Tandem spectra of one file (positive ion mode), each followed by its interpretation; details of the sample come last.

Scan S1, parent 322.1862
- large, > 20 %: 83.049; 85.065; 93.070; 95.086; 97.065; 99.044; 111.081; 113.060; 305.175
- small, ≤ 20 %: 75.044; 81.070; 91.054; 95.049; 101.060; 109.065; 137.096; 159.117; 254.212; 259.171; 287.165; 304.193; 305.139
Best ion formula, uncertain: C14H28NO7+. Confidence 0.75. RT = 7.3 min.
Annotated peaks: 159.117 C12H15+ (C2H13NO7 lost); 137.096 C9H13O+ (C5H15NO6 lost); 113.060 C6H9O2+; 111.081 C7H11O+; 109.065 C7H9O+; 101.060 C5H9O2+; 99.044 C5H7O2+; 97.065 C6H9O+; 95.086 C7H11+; 95.049 C6H7O+; 93.070 C7H9+; 91.054 C7H7+; 85.065 C5H9O+; 83.049 C5H7O+; 81.070 C6H9+; 75.044 C3H7O2+

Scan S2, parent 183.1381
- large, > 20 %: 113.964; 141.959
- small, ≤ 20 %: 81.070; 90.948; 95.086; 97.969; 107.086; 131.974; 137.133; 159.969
C11H19O2+; most likely C11H18O2 as [M+H]+. No structure assigned. Some main peaks are unassigned, so the spectrum may be mixed. RT = 7.5 min

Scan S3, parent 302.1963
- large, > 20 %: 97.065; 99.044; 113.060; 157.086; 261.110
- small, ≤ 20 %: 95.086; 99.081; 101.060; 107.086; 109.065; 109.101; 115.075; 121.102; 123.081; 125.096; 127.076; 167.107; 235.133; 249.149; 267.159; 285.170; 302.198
C15H28NO5+; most likely C15H24O5 as [M+NH4]+. No structure assigned. Confidence 0.87. RT = 7.5 min.
Annotated peaks: 302.198 C15H28NO5+ (precursor); 285.170 C15H25O5+ (NH3 lost); 267.159 C15H23O4+ (H2O + NH3 lost); 249.149 C15H21O3+ (2 H2O + NH3 lost); 235.133 C14H19O3+ (CH9NO2 lost); 167.107 C10H15O2+ (C5H13NO3 lost); 157.086 C8H13O3+ (C7H15NO2 lost); 127.076 C7H11O2+ (C8H17NO3 lost); 125.096 C8H13O+ (C7H15NO4 lost); 123.081 C8H11O+ (C7H17NO4 lost); 121.102 C9H13+ (C6H15NO5 lost); 115.075 C6H11O2+ (C9H17NO3 lost); 113.060 C6H9O2+ (C9H19NO3 lost); 109.101 C8H13+ (C7H15NO5 lost); 109.065 C7H9O+ (C8H19NO4 lost); 107.086 C8H11+ (C7H17NO5 lost); 101.060 C5H9O2+; 99.081 C6H11O+; 99.044 C5H7O2+; 97.065 C6H9O+; 95.086 C7H11+

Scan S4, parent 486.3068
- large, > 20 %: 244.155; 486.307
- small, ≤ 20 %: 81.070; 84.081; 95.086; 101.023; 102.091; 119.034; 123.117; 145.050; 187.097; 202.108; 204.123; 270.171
Best ion formula, uncertain: C25H44NO8+. Confidence 0.73. RT = 7.5 min.
Structure candidates for C25H43NO8 [M+H]+, most likely first: CC(C)OC(=O)CCC(=O)OCCN1C(C)(C)CC(OC(=O)CCC(=O)OC(C)C)CC1(C)C (in silico): 11%; other: 89%
Annotated peaks: 486.307 C25H44NO8+ (precursor); 244.155 C12H22NO4+; 202.108 C9H16NO4+; 187.097 C9H15O4+; 145.050 C6H9O4+; 123.117 C9H15+; 102.091 C5H12NO+; 101.023 C4H5O3+; 84.081 C5H10N+; 81.070 C6H9+

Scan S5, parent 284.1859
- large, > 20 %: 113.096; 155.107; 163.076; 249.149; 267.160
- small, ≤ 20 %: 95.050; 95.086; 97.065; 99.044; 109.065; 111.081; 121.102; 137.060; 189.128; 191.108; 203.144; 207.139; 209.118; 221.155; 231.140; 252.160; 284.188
Composition C15H26NO4+; not identified further. This scan alone may not settle the call. Confidence 0.95. RT = 7.5 min.
Annotated peaks: 284.188 C15H26NO4+ (precursor); 267.160 C15H23O4+ (NH3 lost); 252.160 C14H22NO3+ (CH4O lost); 249.149 C15H21O3+ (H2O + NH3 lost); 209.118 C12H17O3+ (C3H9NO lost); 207.139 C13H19O2+ (C2H7NO2 lost); 203.144 C14H19O+ (CH7NO3 lost); 189.128 C13H17O+ (C2H9NO3 lost); 155.107 C9H15O2+ (C6H11NO2 lost); 137.060 C8H9O2+ (C7H17NO2 lost); 121.102 C9H13+ (C6H13NO4 lost); 113.096 C7H13O+ (C8H13NO3 lost); 111.081 C7H11O+ (C8H15NO3 lost); 109.065 C7H9O+ (C8H17NO3 lost); 99.044 C5H7O2+ (C10H19NO2 lost); 97.065 C6H9O+ (C9H17NO3 lost); 95.086 C7H11+ (C8H15NO4 lost); 95.050 C6H7O+ (C9H19NO3 lost)

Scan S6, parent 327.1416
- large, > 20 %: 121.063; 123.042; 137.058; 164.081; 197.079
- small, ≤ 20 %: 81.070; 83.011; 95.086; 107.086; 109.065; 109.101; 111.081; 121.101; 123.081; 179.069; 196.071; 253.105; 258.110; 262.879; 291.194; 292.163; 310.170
C14H24NaO7+; most likely C14H24O7 as [M+Na]+. No structure assigned. Confidence 0.74. RT = 7.3 min.
Annotated peaks: 253.105 C11H18NaO5+ (C3H6O2 lost); 197.079 C8H14NaO4+ (C6H10O3 lost); 179.069 C8H12NaO3+ (C6H12O4 lost); 137.058 C6H10NaO2+ (C8H14O5 lost); 123.081 C8H11O+; 123.042 C5H8NaO2+; 121.101 C9H13+; 121.063 C6H10NaO+; 111.081 C7H11O+; 109.101 C8H13+; 109.065 C7H9O+; 107.086 C8H11+; 95.086 C7H11+; 83.011 C2H4NaO2+; 81.070 C6H9+

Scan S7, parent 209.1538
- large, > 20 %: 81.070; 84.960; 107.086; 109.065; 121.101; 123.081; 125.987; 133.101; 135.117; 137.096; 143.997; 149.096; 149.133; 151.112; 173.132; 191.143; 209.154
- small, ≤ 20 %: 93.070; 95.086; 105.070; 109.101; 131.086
Composition C13H21O2+; not identified further. Confidence 1.00. RT = 7.6 min.
Annotated peaks: 209.154 C13H21O2+ (precursor); 191.143 C13H19O+ (H2O lost); 173.132 C13H17+ (2 H2O lost); 151.112 C10H15O+ (C3H6O lost); 149.133 C11H17+ (C2H4O2 lost); 149.096 C10H13O+ (C3H8O lost); 137.096 C9H13O+ (C4H8O lost); 135.117 C10H15+ (C3H6O2 lost); 133.101 C10H13+ (C3H8O2 lost); 131.086 C10H11+ (C3H10O2 lost); 123.081 C8H11O+ (C5H10O lost); 121.101 C9H13+ (C4H8O2 lost); 109.101 C8H13+ (C5H8O2 lost); 109.065 C7H9O+ (C6H12O lost); 107.086 C8H11+ (C5H10O2 lost); 105.070 C8H9+ (C5H12O2 lost); 95.086 C7H11+ (C6H10O2 lost); 93.070 C7H9+ (C6H12O2 lost); 81.070 C6H9+ (C7H12O2 lost)

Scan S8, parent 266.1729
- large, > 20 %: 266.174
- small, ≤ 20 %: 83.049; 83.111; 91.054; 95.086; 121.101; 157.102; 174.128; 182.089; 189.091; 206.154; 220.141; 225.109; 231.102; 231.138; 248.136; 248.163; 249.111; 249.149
Composition C13H25NNaO3+; not identified further. This ion alone may not settle the call. RT = 7.4 min

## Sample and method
Source given for the study: environmental samples
Acquired on: Q Exactive
Run details: extract: solid phase extraction (PPL); setting: pier surface seawater; material: surface seawater dissolved organic matter
Data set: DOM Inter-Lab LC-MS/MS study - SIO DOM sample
